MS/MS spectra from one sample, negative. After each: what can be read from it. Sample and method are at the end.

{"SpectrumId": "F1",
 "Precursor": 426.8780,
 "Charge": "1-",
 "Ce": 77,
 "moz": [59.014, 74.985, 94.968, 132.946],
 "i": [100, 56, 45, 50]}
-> Likely inorganic or metal-containing ion. Confidence 0.65. It comes off at 8.2 min.

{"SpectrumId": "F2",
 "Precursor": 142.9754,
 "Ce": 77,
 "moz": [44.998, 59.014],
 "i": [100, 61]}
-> Reads as salt cluster ion (C3H4O4K-). A better scan would help confirm this. Confidence 0.95. It comes off at 8.2 min.

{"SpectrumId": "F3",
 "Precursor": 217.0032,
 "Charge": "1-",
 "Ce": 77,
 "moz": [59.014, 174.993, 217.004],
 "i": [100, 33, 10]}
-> Losses from the precursor: C2H2O to 174.993. Candidate ion formulas, none certain: C4H11O6P2- (77% of fragment height). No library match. It comes off at 8.2 min.

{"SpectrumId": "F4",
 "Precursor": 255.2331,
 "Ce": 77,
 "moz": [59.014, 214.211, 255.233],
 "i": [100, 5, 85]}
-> Ion formula C16H31O2-; adduct and structure open. A better scan would help confirm this. Confidence 0.98. The spectrum may be mixed. It comes off at 8.2 min.
Possible structures for C16H32O2 [M-H]- (probability): Tetradecyl acetate, CCCCCCCCCCCCCCOC(C)=O, p=0.18; tetradecan-2-yl acetate, CCCCCCCCCCCCC(C)OC(C)=O, p=0.04; none of these, p=0.78
Peak formulas, by exact mass: 255.233: precursor; 59.014: C2H3O2-

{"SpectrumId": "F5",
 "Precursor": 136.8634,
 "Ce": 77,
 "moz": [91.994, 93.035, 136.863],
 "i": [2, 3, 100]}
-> Likely inorganic or metal-containing ion. A better scan would help confirm this. Confidence 0.77. It comes off at 8.2 min.

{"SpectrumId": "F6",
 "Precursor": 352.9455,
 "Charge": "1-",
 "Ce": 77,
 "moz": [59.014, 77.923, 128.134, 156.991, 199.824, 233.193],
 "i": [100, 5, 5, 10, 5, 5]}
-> Reads as salt cluster ion (C6H12O10PK2-). Confidence 0.96. It comes off at 8.2 min.

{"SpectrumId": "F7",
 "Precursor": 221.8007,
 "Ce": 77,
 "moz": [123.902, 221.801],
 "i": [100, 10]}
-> Likely inorganic or metal-containing ion. Confidence 0.65. It comes off at 8.2 min.

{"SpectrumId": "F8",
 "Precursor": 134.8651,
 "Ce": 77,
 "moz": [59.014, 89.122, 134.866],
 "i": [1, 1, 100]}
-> Likely inorganic or metal-containing ion. A better scan would help confirm this. Confidence 0.78. It comes off at 8.2 min.

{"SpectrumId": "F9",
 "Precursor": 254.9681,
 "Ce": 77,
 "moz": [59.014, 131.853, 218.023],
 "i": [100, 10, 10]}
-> Reads as salt cluster ion (C6H9O6K2-). A better scan would help confirm this. Confidence 0.95. The spectrum may be mixed. It comes off at 8.2 min.

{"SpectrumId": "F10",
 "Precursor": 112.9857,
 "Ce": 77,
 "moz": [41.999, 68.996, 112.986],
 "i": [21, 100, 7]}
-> [M-H]- of C2HF3O2; best candidate, uncertain: Trifluoroacetic acid, O=C(O)C(F)(F)F. Likely class: Carboxylic acids and derivatives. Confidence 0.64. It comes off at 8.2 min.
Possible structures for C2HF3O2 [M-H]- (probability): Trifluoroacetic acid, O=C(O)C(F)(F)F, p=0.64; none of these, p=0.36
Peak formulas, by exact mass: 112.986: precursor; 68.996: CF3- loss of CO2

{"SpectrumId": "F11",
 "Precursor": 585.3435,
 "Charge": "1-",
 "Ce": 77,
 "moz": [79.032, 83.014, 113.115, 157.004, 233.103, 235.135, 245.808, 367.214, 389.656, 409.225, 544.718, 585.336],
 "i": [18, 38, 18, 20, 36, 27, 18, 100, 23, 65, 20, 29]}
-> [M-H]- of C34H50O8; probably Cc1cc(CCC(=O)OCCOCCOCCOC(=O)CCc2cc(C)c(O)c(C(C)(C)C)c2)cc(C(C)(C)C)c1O or a near isomer. Confidence 0.83. It comes off at 8.2 min.
Possible structures for C34H50O8 [M-H]- (probability): Cc1cc(CCC(=O)OCCOCCOCCOC(=O)CCc2cc(C)c(O)c(C(C)(C)C)c2)cc(C(C)(C)C)c1O, p=0.33; CCCCc1cc(CCC(=O)OCCOCCOCCOC(=O)CCc2cc(C)c(O)c(CCCC)c2)cc(C)c1O, p=0.09; CCC(C)c1cc(CCC(=O)OCCOCCOCCOC(=O)CCc2cc(C)c(O)c(C(C)CC)c2)cc(C)c1O, p=0.06; none of these, p=0.52
Peak formulas, by exact mass: 409.225: C22H33O7-; 367.214: C20H31O6-; 235.135: C14H19O3-; 233.103: C10H17O6-; 83.014: C4H3O2-

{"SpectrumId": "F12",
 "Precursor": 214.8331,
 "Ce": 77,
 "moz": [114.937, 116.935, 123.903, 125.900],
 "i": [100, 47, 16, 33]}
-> Likely inorganic or metal-containing ion. Confidence 0.80. It comes off at 8.2 min.

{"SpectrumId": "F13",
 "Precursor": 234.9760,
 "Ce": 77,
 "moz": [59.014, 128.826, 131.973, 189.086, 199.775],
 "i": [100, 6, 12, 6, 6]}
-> Likely inorganic or metal-containing ion. A better scan would help confirm this. Confidence 0.78. It comes off at 8.2 min.

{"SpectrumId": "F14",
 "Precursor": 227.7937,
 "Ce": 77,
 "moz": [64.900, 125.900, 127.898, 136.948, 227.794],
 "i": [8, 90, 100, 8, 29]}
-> Likely inorganic or metal-containing ion. Confidence 0.65. It comes off at 8.2 min.

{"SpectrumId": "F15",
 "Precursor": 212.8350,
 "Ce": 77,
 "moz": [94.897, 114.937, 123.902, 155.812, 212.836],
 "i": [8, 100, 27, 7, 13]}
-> Likely inorganic or metal-containing ion. Confidence 0.65. It comes off at 8.2 min.

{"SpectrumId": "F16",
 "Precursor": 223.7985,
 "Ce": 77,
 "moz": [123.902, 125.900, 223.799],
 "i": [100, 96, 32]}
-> Likely inorganic or metal-containing ion. A better scan would help confirm this. Confidence 0.78. It comes off at 8.3 min.

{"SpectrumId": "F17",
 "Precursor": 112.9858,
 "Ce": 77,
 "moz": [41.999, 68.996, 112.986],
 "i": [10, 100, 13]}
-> [M-H]- of C2HF3O2; best candidate, uncertain: Trifluoroacetic acid, O=C(O)C(F)(F)F. Likely class: Carboxylic acids and derivatives. Confidence 0.52. It comes off at 8.3 min.
Possible structures for C2HF3O2 [M-H]- (probability): Trifluoroacetic acid, O=C(O)C(F)(F)F, p=0.52; none of these, p=0.48
Peak formulas, by exact mass: 112.986: precursor; 68.996: CF3- loss of CO2

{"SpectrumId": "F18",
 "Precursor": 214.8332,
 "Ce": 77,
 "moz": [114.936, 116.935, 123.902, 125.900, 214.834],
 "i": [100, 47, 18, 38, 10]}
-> Likely inorganic or metal-containing ion. Confidence 0.80. It comes off at 8.3 min.

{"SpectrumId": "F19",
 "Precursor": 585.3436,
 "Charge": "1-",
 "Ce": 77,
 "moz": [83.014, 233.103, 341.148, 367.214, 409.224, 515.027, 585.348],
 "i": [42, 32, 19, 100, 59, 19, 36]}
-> [M-H]- of C34H50O8; probably Cc1cc(CCC(=O)OCCOCCOCCOC(=O)CCc2cc(C)c(O)c(C(C)(C)C)c2)cc(C(C)(C)C)c1O or a near isomer. Likely class: Benzene and substituted derivatives. Confidence 0.85. It comes off at 8.3 min.
Possible structures for C34H50O8 [M-H]- (probability): Cc1cc(CCC(=O)OCCOCCOCCOC(=O)CCc2cc(C)c(O)c(C(C)(C)C)c2)cc(C(C)(C)C)c1O, p=0.34; CCCCc1cc(CCC(=O)OCCOCCOCCOC(=O)CCc2cc(C)c(O)c(CCCC)c2)cc(C)c1O, p=0.09; CCC(C)c1cc(CCC(=O)OCCOCCOCCOC(=O)CCc2cc(C)c(O)c(C(C)CC)c2)cc(C)c1O, p=0.06; none of these, p=0.51
Peak formulas, by exact mass: 585.348: precursor; 409.224: C22H33O7-; 367.214: C20H31O6-; 233.103: C10H17O6-; 83.014: C4H3O2-

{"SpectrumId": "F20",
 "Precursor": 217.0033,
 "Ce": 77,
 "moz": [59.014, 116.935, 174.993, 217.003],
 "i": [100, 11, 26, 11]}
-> Losses from the precursor: C2H2O to 174.993. Candidate ion formulas, none certain: C4H11O6P2- (52% of fragment height). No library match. It comes off at 8.3 min.

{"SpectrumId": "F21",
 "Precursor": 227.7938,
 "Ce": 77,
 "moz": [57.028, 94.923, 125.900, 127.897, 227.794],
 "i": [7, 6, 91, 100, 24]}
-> Likely inorganic or metal-containing ion. Confidence 0.65. It comes off at 8.3 min.

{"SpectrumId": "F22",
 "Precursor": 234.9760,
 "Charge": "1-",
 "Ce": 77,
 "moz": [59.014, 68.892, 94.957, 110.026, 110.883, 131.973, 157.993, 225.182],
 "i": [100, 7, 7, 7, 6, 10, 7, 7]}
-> Likely inorganic or metal-containing ion. A better scan would help confirm this. Confidence 0.78. It comes off at 8.3 min.

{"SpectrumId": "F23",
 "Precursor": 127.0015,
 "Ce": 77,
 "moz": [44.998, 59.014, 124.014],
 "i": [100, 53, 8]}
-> Reads as salt cluster ion (C3H4O4Na-). A better scan would help confirm this. Confidence 0.94. It comes off at 8.3 min.

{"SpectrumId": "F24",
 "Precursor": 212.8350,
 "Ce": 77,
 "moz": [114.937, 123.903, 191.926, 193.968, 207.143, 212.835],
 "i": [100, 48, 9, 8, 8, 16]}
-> Likely inorganic or metal-containing ion. Confidence 0.65. It comes off at 8.3 min.

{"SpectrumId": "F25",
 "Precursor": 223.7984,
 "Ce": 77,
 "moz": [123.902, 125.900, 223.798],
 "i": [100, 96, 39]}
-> Likely inorganic or metal-containing ion. A better scan would help confirm this. Confidence 0.78. It comes off at 8.3 min.

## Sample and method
Instrument: Thermo Orbitrap Exploris 240
Run type: pooled QC
Sample metadata: material: Bacterial cells
Dataset: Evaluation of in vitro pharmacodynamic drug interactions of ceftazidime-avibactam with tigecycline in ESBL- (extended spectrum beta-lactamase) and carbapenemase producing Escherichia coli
